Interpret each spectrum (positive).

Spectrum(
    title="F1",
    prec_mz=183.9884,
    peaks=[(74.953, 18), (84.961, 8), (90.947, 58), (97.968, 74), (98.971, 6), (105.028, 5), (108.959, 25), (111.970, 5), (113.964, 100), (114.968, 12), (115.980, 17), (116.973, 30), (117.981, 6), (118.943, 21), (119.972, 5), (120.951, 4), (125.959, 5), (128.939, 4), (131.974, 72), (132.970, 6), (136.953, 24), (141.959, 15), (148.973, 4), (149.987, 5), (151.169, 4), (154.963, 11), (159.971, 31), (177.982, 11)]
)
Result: Likely inorganic or metal-containing ion. Confidence 0.80. Observed at 9.2 min.

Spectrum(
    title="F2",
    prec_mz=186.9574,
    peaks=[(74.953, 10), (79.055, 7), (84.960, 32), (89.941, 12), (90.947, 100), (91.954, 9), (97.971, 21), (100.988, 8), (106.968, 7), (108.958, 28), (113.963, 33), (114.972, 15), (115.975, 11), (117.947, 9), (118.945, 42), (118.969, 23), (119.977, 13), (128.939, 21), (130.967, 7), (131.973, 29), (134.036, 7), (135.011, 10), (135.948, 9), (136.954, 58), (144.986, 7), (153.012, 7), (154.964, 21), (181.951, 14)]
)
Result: Likely inorganic or metal-containing ion. Confidence 0.80. Observed at 9.3 min.

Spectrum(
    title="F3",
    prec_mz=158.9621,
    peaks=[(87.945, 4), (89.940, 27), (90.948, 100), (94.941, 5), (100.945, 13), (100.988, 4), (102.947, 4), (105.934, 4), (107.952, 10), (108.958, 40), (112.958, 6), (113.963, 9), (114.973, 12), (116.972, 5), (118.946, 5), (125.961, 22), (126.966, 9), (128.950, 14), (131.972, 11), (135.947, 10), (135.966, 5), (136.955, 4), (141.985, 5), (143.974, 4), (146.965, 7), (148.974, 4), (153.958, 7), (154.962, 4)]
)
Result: Likely inorganic or metal-containing ion. Confidence 0.80. Observed at 9.3 min.

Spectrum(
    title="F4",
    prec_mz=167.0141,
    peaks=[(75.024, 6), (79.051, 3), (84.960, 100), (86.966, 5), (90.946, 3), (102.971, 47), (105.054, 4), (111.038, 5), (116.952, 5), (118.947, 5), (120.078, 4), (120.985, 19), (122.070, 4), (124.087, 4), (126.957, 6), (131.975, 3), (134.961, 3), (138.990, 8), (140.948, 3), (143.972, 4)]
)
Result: Likely inorganic or metal-containing ion. Confidence 0.80. Observed at 9.3 min.

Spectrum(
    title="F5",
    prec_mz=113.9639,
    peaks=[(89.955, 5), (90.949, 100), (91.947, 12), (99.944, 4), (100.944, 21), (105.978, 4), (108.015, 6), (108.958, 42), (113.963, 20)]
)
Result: Likely iron adduct ion: FeC2H4NO+. Confidence 0.96. Observed at 9.4 min.

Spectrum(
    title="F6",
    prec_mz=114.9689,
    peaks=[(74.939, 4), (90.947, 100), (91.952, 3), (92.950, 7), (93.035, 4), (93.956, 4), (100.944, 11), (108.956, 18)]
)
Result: Likely inorganic or metal-containing ion. Confidence 0.80. Observed at 9.4 min.

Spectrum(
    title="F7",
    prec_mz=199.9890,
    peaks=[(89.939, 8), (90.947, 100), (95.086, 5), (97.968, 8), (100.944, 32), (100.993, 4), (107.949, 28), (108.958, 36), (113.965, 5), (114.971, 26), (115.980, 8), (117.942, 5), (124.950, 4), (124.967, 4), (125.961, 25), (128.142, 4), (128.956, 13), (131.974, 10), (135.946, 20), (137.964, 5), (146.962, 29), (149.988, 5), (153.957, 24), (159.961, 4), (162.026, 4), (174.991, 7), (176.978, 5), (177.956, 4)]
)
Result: Likely inorganic or metal-containing ion. A better scan would help confirm this. Confidence 0.78. Observed at 9.4 min.

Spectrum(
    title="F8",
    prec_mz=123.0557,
    peaks=[(78.033, 13, "C5H4N+"), (80.049, 100, "C5H6N+"), (96.044, 22, "C5H6NO+"), (99.947, 9), (123.055, 94, "precursor")]
)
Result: [M+H]+ of C6H6N2O, probably Nicotinamide, NC(=O)c1cccnc1. Likely class: Pyridines and derivatives. A better scan would help confirm this. Confidence 0.88. Observed at 9.6 min.
Chance of each structure for C6H6N2O [M+H]+: Nicotinamide, NC(=O)c1cccnc1, p=88% | other, p=12%

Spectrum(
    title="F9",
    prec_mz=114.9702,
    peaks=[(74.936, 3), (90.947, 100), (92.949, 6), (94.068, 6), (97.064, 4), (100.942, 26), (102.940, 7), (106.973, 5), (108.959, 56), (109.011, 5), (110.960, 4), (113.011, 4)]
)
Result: Likely inorganic or metal-containing ion. A better scan would help confirm this. Confidence 0.64. Observed at 9.7 min.

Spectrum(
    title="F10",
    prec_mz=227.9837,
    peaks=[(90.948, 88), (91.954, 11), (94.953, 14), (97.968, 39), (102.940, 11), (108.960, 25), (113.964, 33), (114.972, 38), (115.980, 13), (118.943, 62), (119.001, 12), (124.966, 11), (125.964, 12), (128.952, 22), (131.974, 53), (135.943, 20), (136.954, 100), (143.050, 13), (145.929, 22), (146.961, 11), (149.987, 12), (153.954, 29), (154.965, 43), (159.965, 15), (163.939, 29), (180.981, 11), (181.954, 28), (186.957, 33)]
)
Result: Likely inorganic or metal-containing ion. Confidence 0.80. Observed at 9.8 min.

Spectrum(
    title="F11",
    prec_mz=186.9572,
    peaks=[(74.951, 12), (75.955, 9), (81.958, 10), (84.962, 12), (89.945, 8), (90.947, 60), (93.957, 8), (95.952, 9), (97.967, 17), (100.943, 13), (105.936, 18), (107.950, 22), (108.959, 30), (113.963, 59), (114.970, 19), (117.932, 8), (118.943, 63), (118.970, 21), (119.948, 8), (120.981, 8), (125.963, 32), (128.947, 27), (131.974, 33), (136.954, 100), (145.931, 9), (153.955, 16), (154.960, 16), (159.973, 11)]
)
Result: Likely inorganic or metal-containing ion. Confidence 0.80. Observed at 9.9 min.

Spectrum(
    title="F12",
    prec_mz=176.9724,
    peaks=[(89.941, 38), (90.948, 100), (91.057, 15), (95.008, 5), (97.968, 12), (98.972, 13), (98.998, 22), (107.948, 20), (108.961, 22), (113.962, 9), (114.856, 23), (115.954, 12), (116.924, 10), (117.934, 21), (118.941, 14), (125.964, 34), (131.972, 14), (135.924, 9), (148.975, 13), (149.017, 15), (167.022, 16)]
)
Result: Likely inorganic or metal-containing ion. A better scan would help confirm this. Confidence 0.78. Observed at 9.9 min.

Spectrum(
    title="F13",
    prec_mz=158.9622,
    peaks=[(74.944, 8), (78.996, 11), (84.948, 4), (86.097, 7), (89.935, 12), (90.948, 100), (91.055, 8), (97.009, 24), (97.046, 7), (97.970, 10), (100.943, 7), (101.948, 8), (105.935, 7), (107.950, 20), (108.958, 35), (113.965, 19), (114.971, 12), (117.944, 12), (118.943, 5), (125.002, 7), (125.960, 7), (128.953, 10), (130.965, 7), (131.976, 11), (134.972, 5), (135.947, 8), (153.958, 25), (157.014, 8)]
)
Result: Likely inorganic or metal-containing ion. Confidence 0.80. Observed at 9.9 min.

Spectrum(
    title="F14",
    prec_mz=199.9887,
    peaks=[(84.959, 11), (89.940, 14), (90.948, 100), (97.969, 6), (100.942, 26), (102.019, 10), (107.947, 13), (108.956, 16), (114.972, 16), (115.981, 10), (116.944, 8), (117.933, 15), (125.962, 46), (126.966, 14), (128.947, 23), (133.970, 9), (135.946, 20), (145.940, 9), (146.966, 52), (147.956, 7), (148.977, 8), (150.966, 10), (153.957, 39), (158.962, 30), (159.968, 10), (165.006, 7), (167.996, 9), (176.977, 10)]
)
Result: Likely inorganic or metal-containing ion. A better scan would help confirm this. Confidence 0.78. Observed at 10.0 min.

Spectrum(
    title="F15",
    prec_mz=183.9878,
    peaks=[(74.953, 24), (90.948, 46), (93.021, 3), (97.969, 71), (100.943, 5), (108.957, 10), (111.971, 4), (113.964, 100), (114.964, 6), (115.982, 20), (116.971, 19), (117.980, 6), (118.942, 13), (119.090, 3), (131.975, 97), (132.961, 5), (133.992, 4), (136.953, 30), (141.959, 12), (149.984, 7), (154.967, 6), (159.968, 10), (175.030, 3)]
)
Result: Likely inorganic or metal-containing ion. Confidence 0.80. Observed at 10.2 min.

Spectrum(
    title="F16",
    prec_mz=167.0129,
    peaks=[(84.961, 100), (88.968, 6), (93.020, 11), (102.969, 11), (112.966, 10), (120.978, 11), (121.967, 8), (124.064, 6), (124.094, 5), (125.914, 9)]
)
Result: Likely inorganic or metal-containing ion. Confidence 0.80. Observed at 10.2 min.

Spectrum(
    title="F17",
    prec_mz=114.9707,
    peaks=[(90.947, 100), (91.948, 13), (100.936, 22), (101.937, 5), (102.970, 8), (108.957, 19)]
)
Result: Likely inorganic or metal-containing ion. Confidence 0.80. Observed at 10.4 min.

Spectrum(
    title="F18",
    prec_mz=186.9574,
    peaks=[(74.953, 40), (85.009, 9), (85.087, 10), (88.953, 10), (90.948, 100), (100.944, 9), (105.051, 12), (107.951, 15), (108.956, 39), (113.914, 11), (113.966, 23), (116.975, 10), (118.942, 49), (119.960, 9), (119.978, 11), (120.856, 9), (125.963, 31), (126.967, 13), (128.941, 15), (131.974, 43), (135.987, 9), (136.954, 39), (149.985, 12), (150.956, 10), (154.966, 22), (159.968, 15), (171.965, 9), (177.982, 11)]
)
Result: Likely inorganic or metal-containing ion. Confidence 0.80. Observed at 10.4 min.

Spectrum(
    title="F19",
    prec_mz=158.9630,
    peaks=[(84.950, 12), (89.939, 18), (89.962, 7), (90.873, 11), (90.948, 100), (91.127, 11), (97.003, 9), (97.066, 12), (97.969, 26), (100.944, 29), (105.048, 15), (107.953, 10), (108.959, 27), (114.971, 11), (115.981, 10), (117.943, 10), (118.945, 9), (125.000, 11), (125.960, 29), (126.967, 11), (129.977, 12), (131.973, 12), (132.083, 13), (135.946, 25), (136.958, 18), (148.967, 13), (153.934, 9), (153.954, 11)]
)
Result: Likely inorganic or metal-containing ion. Confidence 0.80. Observed at 10.5 min.

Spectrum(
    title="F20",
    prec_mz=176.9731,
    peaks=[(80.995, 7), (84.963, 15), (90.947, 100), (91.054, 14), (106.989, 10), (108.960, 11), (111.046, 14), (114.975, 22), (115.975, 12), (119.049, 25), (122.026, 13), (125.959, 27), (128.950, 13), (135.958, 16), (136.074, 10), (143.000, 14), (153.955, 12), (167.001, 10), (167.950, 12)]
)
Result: Likely inorganic or metal-containing ion. A better scan would help confirm this. Confidence 0.72. Observed at 10.5 min.

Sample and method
Species: Mus musculus
Instrument: maXis
Study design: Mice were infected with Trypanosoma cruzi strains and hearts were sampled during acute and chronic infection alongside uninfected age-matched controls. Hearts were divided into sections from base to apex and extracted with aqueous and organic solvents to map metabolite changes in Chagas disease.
Material: heart tissue
Health: chronic Trypanosoma cruzi infection (Chagas disease)
Data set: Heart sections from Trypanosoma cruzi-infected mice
